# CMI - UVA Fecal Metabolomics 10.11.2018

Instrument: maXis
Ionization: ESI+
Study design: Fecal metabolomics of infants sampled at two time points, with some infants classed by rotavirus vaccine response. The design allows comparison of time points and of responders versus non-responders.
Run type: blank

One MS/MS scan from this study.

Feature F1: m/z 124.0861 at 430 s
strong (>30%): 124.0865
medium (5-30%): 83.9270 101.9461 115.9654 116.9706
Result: Reads as inorganic or metal-containing ion. This scan alone may not settle the call. Estimated probability 0.64.
